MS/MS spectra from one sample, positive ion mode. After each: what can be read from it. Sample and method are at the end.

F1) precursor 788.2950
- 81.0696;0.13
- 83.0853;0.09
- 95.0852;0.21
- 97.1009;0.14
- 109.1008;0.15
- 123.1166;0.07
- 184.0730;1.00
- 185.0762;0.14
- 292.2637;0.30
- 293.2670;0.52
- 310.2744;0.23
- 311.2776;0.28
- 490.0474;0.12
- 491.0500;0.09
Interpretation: Small ions: 123.1166 C9H15+, 109.1008 C8H13+, 97.1009 C7H13+, 95.0852 C7H11+, 83.0853 C6H11+, 81.0696 C6H9+. Elutes at 23.6 min.

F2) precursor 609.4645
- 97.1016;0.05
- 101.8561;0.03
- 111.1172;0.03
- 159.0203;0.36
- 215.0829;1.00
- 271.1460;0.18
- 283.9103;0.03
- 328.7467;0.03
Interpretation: Tentative formulas, best first: C36H66O5P+ (69% of fragment height). Elutes at 23.6 min.

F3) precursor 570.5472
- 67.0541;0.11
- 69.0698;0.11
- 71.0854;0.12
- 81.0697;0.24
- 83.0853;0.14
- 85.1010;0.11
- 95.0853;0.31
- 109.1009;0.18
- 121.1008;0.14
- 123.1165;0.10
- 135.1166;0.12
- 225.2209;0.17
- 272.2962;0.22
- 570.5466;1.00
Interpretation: Small ions: 135.1166 C10H15+, 123.1165 C9H15+, 121.1008 C9H13+, 109.1009 C8H13+, 95.0853 C7H11+, 85.1010 C6H13+, 83.0853 C6H11+, 81.0697 C6H9+, 71.0854 C5H11+, 69.0698 C5H9+, 67.0541 C5H7+. Elutes at 23.6 min.

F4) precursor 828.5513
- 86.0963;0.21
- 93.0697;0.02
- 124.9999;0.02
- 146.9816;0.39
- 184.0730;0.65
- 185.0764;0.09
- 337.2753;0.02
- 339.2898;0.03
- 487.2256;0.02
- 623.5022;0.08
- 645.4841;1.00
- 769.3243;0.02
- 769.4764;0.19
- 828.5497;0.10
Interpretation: Tentatively the lipid PC 38:6 (C46H80NO8P, [M+Na]+). (p = 0.64). Elutes at 23.6 min.
Peak assignments: 828.5497 C46H80NNaO8P+ precursor; 769.4764 C43H71NaO8P+ (loss of C3H9N); 623.5022 C41H67O4+; 146.9816 C2H5NaO4P+; 86.0963 C5H12N+

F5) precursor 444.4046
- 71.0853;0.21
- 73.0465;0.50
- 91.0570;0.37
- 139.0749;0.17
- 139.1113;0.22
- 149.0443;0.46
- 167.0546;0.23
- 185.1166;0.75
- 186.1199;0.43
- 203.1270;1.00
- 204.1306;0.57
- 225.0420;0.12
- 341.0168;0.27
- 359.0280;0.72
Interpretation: Ion C26H54NO4+, likely [M+NH4]+ of C26H50O4; structure open. Some main peaks are unassigned, so the spectrum may be mixed. Elutes at 23.6 min.

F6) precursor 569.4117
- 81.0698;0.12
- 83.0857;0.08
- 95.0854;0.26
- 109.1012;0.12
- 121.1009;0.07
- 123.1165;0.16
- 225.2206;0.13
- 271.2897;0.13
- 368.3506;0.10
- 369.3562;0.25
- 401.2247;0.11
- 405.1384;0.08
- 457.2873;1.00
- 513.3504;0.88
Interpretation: Small ions: 123.1165 C9H15+, 121.1009 C9H13+, 109.1012 C8H13+, 95.0854 C7H11+, 83.0857 C6H11+, 81.0698 C6H9+. Elutes at 23.6 min.

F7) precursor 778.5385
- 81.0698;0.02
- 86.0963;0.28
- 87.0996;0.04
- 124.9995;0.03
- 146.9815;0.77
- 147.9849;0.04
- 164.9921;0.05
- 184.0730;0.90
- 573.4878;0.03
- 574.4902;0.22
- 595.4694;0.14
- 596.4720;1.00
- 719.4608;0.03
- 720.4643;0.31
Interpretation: Tentatively the lipid PC 36:6 (C44H76NO8P, [M+H]+). (p = 0.54). Elutes at 23.6 min.
Peak assignments: 184.0730 C5H15NO4P+; 86.0963 C5H12N+

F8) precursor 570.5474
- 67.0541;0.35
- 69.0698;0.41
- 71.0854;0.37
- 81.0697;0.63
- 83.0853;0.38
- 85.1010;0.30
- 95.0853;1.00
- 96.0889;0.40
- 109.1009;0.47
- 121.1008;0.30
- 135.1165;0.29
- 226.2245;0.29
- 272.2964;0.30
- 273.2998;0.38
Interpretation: Tentative formulas, best first: C35H72NO4+ (68% of fragment height). Small ions: 135.1165 C10H15+, 121.1008 C9H13+, 109.1009 C8H13+, 95.0853 C7H11+, 85.1010 C6H13+, 83.0853 C6H11+, 81.0697 C6H9+, 71.0854 C5H11+, 69.0698 C5H9+, 67.0541 C5H7+. Elutes at 23.7 min.

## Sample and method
Species: Homo sapiens
Acquired on: Orbitrap Eclipse
Material: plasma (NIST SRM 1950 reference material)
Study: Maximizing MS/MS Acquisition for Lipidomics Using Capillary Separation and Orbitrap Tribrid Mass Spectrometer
Keywords: lipidomics, nanoLC, tribrid instrument
Repository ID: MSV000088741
